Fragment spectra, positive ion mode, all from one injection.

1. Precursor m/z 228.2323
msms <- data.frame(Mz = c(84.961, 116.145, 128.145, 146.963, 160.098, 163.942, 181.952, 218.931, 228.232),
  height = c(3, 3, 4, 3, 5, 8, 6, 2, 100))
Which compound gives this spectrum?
Tentative composition C14H30NO+. A better scan would help confirm this. Observed at 2.8 min.

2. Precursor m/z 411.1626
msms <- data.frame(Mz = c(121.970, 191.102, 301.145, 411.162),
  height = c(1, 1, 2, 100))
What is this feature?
Tentative composition C18H28NaO9+. Another ion of the same compound would help confirm this. Observed at 2.8 min.

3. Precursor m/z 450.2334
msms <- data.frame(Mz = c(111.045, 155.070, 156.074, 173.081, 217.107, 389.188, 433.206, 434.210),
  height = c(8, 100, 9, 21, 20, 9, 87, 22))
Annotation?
Likely 1,4,7,14,17,20-hexaoxacyclohexacosane-8,13,21,26-tetrone, O=C1CCCCC(=O)OCCOCCOC(=O)CCCCC(=O)OCCOCCO1 (C20H32O10, [M+NH4]+). Likely class: Carboxylic acids and derivatives. Observed at 2.8 min.
Peak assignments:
  433.206 C20H33O10+
  217.107 C10H17O5+
  173.081 C8H13O4+
  155.070 C8H11O3+
  111.045 C6H7O2+
Possible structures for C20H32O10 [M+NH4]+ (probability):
  1,4,7,14,17,20-hexaoxacyclohexacosane-8,13,21,26-tetrone, O=C1CCCCC(=O)OCCOCCOC(=O)CCCCC(=O)OCCOCCO1: 74%
  none of these: 26%

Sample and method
Source: Homo sapiens
MS platform: Q Exactive
Study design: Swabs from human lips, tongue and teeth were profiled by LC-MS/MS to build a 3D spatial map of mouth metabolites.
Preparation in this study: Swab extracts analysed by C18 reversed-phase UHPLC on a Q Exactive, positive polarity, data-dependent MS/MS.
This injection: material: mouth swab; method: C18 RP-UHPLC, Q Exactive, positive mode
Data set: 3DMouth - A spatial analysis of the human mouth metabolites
